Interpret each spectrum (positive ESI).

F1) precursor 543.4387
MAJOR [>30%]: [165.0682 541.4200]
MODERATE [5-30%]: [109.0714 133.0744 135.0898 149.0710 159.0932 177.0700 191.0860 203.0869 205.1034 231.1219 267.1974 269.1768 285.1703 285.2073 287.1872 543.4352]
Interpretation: Formula: undetermined. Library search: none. Retention 10.2 min.

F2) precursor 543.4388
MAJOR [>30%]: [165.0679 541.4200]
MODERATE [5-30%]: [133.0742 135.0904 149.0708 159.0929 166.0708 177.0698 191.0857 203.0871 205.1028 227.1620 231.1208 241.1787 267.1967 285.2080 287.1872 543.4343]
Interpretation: Formula: undetermined. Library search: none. Retention 10.2 min.

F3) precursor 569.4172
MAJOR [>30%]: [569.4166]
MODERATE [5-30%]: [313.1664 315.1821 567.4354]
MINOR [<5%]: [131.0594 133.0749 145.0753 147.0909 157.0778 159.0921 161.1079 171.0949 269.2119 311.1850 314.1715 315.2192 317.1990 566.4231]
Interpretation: Small ions: 161.1079 C10H13N2+. Formula: undetermined. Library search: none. Retention 10.3 min.

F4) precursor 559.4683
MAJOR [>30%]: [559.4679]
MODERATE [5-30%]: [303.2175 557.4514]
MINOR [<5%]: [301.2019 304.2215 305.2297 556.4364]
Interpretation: Formula candidates: C31H63N2O6+, score 0.21. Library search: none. Retention 10.3 min.

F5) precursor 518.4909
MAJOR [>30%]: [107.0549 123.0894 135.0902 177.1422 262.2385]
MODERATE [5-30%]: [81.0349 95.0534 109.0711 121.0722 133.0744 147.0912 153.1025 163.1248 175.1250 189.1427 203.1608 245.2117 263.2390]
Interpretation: Small ions: 153.1025 C8H13N2O+. Formula: undetermined. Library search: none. Retention 10.3 min.

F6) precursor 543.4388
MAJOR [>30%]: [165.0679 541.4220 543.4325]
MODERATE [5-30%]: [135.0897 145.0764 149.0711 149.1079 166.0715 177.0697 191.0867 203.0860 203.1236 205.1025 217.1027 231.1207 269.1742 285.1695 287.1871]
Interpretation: Small ions: 149.1079 C9H13N2+, 145.0764 C9H9N2+. Formula: undetermined. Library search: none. Retention 10.3 min.

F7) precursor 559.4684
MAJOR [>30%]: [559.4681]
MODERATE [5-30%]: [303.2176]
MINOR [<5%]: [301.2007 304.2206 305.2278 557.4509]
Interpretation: Formula candidates: C31H63N2O6+, score 0.21. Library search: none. Retention 10.3 min.

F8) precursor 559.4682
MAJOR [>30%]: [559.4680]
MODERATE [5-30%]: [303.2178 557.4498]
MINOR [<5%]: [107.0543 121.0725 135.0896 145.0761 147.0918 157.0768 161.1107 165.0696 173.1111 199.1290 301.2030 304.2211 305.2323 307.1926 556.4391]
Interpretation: Small ions: 145.0761 C9H9N2+. Formula: undetermined. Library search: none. Retention 10.3 min.

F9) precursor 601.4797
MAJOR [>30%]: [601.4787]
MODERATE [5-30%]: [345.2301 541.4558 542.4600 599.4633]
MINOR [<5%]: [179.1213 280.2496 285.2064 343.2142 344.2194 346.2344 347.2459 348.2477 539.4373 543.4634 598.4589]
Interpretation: Formula candidates: C33H65N2O7+, score 0.12. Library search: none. Retention 10.5 min.

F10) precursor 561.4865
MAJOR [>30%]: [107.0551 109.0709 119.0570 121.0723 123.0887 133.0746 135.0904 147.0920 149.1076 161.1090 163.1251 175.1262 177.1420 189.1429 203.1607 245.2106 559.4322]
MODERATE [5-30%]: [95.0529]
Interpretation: Small ions: 149.1076 C9H13N2+. Formula: undetermined. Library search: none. Retention 10.5 min.

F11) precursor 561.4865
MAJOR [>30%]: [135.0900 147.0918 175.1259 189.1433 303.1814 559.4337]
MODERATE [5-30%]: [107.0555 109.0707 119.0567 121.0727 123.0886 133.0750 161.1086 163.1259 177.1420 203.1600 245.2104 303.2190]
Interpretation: Formula: undetermined. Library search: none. Retention 10.6 min.

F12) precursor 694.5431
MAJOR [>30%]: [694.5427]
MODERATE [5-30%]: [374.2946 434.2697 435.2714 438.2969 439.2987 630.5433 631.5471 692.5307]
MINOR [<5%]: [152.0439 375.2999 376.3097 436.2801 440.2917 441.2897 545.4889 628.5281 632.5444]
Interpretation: Likely inorganic or metal-containing ion. A better scan would help confirm this. Retention 10.6 min.

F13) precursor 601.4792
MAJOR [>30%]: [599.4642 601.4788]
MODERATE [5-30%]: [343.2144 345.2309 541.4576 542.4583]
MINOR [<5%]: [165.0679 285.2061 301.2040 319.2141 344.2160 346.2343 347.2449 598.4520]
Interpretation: Neutral losses: C2H4O2 to 541.4576. Formula candidates: C33H65N2O7+, score 0.13. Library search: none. Retention 10.6 min.

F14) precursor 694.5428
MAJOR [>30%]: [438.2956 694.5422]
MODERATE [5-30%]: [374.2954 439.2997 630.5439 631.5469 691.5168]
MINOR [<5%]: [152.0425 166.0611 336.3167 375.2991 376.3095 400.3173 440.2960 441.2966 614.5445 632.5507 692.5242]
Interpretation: Likely inorganic or metal-containing ion. A better scan would help confirm this. Retention 10.7 min.

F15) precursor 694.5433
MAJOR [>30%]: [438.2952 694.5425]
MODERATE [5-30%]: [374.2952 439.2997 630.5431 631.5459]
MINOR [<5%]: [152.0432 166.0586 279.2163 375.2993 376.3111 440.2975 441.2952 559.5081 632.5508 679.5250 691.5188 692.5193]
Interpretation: Likely inorganic or metal-containing ion. A better scan would help confirm this. Retention 10.7 min.

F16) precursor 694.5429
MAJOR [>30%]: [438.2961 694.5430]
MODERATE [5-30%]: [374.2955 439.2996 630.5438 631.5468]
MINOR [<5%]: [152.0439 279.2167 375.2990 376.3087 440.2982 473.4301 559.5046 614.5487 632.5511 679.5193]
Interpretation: Likely inorganic or metal-containing ion. A better scan would help confirm this. Retention 10.7 min.

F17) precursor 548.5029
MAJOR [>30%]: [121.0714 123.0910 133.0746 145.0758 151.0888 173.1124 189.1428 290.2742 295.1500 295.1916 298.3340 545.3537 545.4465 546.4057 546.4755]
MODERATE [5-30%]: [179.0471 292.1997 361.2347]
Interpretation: Small ions: 145.0758 C9H9N2+. Formula: undetermined. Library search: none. Retention 10.9 min.

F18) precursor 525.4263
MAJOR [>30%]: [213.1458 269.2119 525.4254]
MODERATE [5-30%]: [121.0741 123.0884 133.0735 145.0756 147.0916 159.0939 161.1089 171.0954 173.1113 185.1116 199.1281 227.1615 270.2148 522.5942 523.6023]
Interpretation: Small ions: 145.0756 C9H9N2+. Formula: undetermined. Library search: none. Retention 10.9 min.

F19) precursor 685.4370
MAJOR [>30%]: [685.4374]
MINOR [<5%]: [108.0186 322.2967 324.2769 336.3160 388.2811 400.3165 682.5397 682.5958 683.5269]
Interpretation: Ion formula C42H63NaO4P+; adduct and structure open. This ion alone may not settle the call. Retention 11.0 min.

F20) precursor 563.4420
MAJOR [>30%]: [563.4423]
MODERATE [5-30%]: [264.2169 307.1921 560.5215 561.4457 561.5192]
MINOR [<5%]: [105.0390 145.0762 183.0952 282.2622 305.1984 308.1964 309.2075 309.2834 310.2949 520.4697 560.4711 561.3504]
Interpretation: Small ions: 145.0762 C9H9N2+. Formula: undetermined. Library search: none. Retention 11.1 min.

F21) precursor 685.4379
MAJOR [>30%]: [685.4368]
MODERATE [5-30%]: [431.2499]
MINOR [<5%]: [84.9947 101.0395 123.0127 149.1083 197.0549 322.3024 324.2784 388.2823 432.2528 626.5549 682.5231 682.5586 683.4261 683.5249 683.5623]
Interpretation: Tentatively Tris(2,4-di-tert-butylphenyl)phosphate, CC(C)(C)c1ccc(OP(=O)(Oc2ccc(C(C)(C)C)cc2C(C)(C)C)Oc2ccc(C(C)(C)C)cc2C(C)(C)C)c(C(C)(C)C)c1 or a related isomer (C42H63O4P, [M+Na]+). This ion alone may not settle the call. Retention 11.1 min.

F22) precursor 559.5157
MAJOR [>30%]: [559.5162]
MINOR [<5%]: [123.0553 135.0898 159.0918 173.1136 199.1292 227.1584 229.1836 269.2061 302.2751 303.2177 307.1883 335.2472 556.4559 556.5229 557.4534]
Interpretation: Small ions: 123.0553 C6H7N2O+. Formula: undetermined. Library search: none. Retention 11.2 min.

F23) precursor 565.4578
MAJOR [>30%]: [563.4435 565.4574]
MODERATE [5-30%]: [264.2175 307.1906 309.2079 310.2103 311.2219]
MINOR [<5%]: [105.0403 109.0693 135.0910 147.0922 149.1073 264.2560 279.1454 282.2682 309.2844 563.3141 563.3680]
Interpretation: Small ions: 149.1073 C9H13N2+. Formula candidates: C33H61N2O5+, score 0.34. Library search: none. Retention 11.3 min.

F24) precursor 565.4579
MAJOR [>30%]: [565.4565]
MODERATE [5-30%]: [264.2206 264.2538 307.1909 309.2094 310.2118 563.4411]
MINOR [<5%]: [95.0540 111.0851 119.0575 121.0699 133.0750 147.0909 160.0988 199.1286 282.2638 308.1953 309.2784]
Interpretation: Formula: undetermined. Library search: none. Retention 11.3 min.

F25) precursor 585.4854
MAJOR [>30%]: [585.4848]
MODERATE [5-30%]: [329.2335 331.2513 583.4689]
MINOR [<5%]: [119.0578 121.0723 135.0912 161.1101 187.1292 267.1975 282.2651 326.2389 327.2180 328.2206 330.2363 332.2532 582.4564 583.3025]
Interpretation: Small ions: 135.0912 C8H11N2+. Formula: undetermined. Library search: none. Retention 11.3 min.

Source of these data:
Source: Sarcophyton glaucum
MS platform: maXis
Study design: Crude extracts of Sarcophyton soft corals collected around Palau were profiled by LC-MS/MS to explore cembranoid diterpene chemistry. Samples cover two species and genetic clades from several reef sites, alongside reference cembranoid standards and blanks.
This injection: setting: Short Drop-Off; material: soft coral crude extract; strain: S. glaucum clade F; latitude and longitude as deposited: 7.27 N, 134.53 E; method: C18 reverse phase, ESI positive, maXis; extract: dichloromethane-methanol (1:1)
Dataset: Sarcophyton coral samples from Palau
Accession: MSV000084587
